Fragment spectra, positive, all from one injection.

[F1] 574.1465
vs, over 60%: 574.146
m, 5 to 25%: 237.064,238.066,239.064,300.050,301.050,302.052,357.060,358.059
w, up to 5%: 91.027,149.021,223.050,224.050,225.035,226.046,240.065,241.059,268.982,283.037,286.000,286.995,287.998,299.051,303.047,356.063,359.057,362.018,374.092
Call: Tentative formulas, best first: C29H24N3O10+ (score 0.18, explains 96%). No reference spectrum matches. Elutes at 6.0 min.

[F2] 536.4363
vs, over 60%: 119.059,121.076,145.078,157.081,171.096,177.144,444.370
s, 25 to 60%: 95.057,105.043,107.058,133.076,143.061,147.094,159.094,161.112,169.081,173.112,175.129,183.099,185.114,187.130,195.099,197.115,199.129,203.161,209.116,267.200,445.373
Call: Mass differences fit C3H9NO2 to 445.373. Low-mass fragments fit 133.076 C8H9N2+, 121.076 C7H9N2+. Formula: undetermined. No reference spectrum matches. Elutes at 6.2 min.

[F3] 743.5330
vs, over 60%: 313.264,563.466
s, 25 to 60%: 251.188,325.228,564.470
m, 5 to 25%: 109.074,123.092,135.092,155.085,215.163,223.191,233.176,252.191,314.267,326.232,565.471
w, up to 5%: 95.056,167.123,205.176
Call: Low-mass fragments fit 155.085 C12H11+, 135.092 C8H11N2+, 123.092 C7H11N2+. Formula: undetermined. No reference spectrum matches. Elutes at 6.1 min.

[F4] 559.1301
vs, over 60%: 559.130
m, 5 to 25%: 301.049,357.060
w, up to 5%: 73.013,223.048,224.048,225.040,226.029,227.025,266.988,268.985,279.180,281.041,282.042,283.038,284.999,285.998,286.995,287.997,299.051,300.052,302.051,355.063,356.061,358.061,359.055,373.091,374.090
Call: Best ion formula, uncertain: C26H25ClN6NaO3S+. This scan alone may not settle the call. (p = 0.74). Elutes at 5.0 min.
Structure candidates for C26H25ClN6O3S [M+Na]+, most likely first: N#CCCN(C1CCCC1)S(=O)(=O)c1ccc(Nc2ncc3c(n2)-c2ccc(Cl)cc2NC(=O)C3)cc1 (0.08); [C-]#[N+]CCN(C1CCCC1)S(=O)(=O)c1ccc(Nc2ncc3c(n2)-c2ccc(Cl)cc2NC(=O)C3)cc1 (0.03); something else (0.89)
Assigned peaks: 223.048 C11H8N2NaO2+; 225.040 C8H11ClN2NaO2+; 285.998 C11H6ClN3NaO3+; 373.091 C15H17ClN5NaO3+•; 374.090 C22H13N3NaO2+; 559.130 C26H25ClN6NaO3S+ precursor

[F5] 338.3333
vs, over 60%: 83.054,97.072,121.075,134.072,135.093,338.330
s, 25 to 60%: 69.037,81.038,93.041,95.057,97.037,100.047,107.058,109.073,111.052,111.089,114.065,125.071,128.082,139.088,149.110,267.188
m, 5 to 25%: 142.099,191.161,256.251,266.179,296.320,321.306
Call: Mass differences fit NH3 to 321.306. Low-mass fragments fit 128.082 C5H10N3O+, 125.071 C6H9N2O+. Formula: undetermined. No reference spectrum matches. Elutes at 5.9 min.

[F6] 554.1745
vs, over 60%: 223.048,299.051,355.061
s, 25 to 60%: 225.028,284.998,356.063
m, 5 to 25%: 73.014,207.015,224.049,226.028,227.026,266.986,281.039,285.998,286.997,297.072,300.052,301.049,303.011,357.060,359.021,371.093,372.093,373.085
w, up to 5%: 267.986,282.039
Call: Best ion formula, uncertain: C26H29ClN7O3S+. This ion alone may not settle the call. (p = 0.57). Elutes at 5.1 min.
Assigned peaks: 225.028 C7H6ClN6O+; 299.051 C14H16ClO3S+; 301.049 C14H10ClN4O2+; 372.093 C19H19ClN3OS+

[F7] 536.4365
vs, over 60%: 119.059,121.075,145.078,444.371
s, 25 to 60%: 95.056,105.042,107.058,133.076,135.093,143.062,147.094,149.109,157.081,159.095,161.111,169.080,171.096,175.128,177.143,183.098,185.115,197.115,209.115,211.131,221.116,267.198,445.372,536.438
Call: Low-mass fragments fit 133.076 C8H9N2+, 121.075 C7H9N2+. Formula: undetermined. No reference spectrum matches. Elutes at 6.1 min.

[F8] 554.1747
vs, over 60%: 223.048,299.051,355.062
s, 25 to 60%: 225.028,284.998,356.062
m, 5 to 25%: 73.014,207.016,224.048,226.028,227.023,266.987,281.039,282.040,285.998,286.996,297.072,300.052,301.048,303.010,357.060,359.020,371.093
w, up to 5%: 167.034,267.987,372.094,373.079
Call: Best ion formula, uncertain: C26H29ClN7O3S+. This ion alone may not settle the call. (p = 0.62). Elutes at 5.0 min.
Assigned peaks: 225.028 C7H6ClN6O+; 297.072 C15H18ClO2S+; 299.051 C14H16ClO3S+; 301.048 C14H10ClN4O2+; 303.010 C13H8ClN4OS+

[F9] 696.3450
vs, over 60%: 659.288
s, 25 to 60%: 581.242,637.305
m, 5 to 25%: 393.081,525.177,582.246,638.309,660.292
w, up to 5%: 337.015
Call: Formula: undetermined. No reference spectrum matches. Elutes at 4.9 min.

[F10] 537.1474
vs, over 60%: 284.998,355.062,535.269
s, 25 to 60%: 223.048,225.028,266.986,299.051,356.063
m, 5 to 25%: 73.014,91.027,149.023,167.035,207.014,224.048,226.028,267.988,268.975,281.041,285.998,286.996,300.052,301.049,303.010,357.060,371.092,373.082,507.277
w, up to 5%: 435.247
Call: Best ion formula, uncertain: C26H26ClN6O3S+. This ion alone may not settle the call. (p = 0.59). Elutes at 5.0 min.
Assigned peaks: 225.028 C7H6ClN6O+; 281.041 C14H14ClO2S+; 299.051 C14H16ClO3S+; 303.010 C13H8ClN4OS+; 371.092 C16H15N6O3S+

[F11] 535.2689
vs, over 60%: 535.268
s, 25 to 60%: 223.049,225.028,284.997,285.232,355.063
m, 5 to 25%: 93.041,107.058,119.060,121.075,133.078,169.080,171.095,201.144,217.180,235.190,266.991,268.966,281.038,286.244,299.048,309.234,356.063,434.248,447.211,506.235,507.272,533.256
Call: Mass differences fit CO to 507.272. Formula: undetermined. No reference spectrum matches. Elutes at 5.4 min.

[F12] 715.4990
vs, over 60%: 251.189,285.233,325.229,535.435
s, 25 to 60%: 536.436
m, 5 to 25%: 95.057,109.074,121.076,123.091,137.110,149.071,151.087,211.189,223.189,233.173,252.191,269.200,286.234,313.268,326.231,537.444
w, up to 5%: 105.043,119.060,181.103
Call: Mass differences fit C6H12O6 to 535.435. Low-mass fragments fit 123.091 C7H11N2+, 121.076 C7H9N2+. Formula: undetermined. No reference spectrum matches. Elutes at 5.5 min.

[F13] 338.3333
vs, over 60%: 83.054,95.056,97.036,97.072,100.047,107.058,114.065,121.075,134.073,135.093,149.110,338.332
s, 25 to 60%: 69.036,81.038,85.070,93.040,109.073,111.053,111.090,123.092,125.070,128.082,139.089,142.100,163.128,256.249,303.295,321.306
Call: Mass differences fit NH3 to 321.306, H2O + NH3 to 303.295. Low-mass fragments fit 123.092 C7H11N2+, 121.075 C7H9N2+. Formula: undetermined. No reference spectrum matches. Elutes at 5.9 min.

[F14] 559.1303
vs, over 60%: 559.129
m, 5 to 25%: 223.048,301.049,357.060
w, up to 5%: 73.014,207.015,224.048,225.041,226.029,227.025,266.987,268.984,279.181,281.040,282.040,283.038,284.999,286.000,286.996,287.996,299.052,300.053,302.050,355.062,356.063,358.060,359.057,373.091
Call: Best ion formula, uncertain: C26H25ClN6NaO3S+. This scan alone may not settle the call. (p = 0.72). Elutes at 5.0 min.
Structure candidates for C26H25ClN6O3S [M+Na]+, most likely first: N#CCCN(C1CCCC1)S(=O)(=O)c1ccc(Nc2ncc3c(n2)-c2ccc(Cl)cc2NC(=O)C3)cc1 (0.08); [C-]#[N+]CCN(C1CCCC1)S(=O)(=O)c1ccc(Nc2ncc3c(n2)-c2ccc(Cl)cc2NC(=O)C3)cc1 (0.03); something else (0.89)
Assigned peaks: 223.048 C11H8N2NaO2+; 224.048 C9H10N3O2S+; 299.052 C20H11OS+; 358.060 C20H14ClNNaO2+; 559.129 C26H25ClN6NaO3S+ precursor

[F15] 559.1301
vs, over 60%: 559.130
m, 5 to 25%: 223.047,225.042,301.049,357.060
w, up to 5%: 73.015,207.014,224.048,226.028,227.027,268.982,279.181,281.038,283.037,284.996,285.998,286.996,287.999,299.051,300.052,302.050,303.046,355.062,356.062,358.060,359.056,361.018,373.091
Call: Best ion formula, uncertain: C26H25ClN6NaO3S+. This scan alone may not settle the call. (p = 0.74). Elutes at 5.0 min.
Structure candidates for C26H25ClN6O3S [M+Na]+, most likely first: N#CCCN(C1CCCC1)S(=O)(=O)c1ccc(Nc2ncc3c(n2)-c2ccc(Cl)cc2NC(=O)C3)cc1 (0.08); [C-]#[N+]CCN(C1CCCC1)S(=O)(=O)c1ccc(Nc2ncc3c(n2)-c2ccc(Cl)cc2NC(=O)C3)cc1 (0.03); something else (0.89)
Assigned peaks: 285.998 C11H6ClN3NaO3+; 356.062 C18H15ClN3OS+; 361.018 C18H11ClN2NaOS+; 559.130 C26H25ClN6NaO3S+ precursor

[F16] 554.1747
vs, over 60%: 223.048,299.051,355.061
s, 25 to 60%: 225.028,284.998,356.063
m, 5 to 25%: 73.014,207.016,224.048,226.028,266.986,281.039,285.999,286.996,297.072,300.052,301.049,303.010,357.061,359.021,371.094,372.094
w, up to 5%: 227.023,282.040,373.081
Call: Best ion formula, uncertain: C26H29ClN7O3S+. This ion alone may not settle the call. (p = 0.58). Elutes at 5.1 min.
Assigned peaks: 297.072 C15H18ClO2S+; 299.051 C14H16ClO3S+; 301.049 C14H10ClN4O2+; 372.094 C19H19ClN3OS+

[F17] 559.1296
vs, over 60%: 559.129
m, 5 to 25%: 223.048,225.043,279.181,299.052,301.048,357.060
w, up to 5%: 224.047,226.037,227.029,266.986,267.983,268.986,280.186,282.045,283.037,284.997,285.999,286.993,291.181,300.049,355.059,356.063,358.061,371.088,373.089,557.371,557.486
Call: Best ion formula, uncertain: C26H25ClN6NaO3S+. This scan alone may not settle the call. (p = 0.74). Elutes at 5.0 min.
Structure candidates for C26H25ClN6O3S [M+Na]+, most likely first: N#CCCN(C1CCCC1)S(=O)(=O)c1ccc(Nc2ncc3c(n2)-c2ccc(Cl)cc2NC(=O)C3)cc1 (0.08); [C-]#[N+]CCN(C1CCCC1)S(=O)(=O)c1ccc(Nc2ncc3c(n2)-c2ccc(Cl)cc2NC(=O)C3)cc1 (0.03); something else (0.89)
Assigned peaks: 282.045 C13H8N5OS+; 285.999 C11H6ClN3NaO3+; 299.052 C20H11OS+; 559.129 C26H25ClN6NaO3S+ precursor

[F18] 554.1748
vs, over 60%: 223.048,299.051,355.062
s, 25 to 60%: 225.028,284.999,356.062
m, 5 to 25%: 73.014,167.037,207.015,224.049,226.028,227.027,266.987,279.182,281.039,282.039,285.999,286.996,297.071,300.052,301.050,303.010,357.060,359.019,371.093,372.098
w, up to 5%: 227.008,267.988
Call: Best ion formula, uncertain: C26H29ClN7O3S+. This ion alone may not settle the call. (p = 0.66). Elutes at 5.0 min.
Assigned peaks: 167.037 C8H8ClN2+; 225.028 C7H6ClN6O+; 227.008 C6H4ClN6O2+; 227.027 C12H7N2OS+; 279.182 C14H23N4O2+; 284.999 C13H6ClN4S+; 299.051 C14H16ClO3S+

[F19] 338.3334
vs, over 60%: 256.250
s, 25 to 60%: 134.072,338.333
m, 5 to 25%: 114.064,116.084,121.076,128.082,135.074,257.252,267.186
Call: Low-mass fragments fit 128.082 C5H10N3O+, 121.076 C7H9N2+. Formula: undetermined. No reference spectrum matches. Elutes at 5.8 min.

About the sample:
Organism: Lyngbya sp.
MS platform: impact HD
Sample metadata: setting: Papua New Guinea; extract: dichloromethane-methanol (2:1); material: cyanobacterial biomass; latitude and longitude as deposited: 10.41 S, 150.63 E; shrimp association: shrimp
Study: Moorena bouillonii extracts
MassIVE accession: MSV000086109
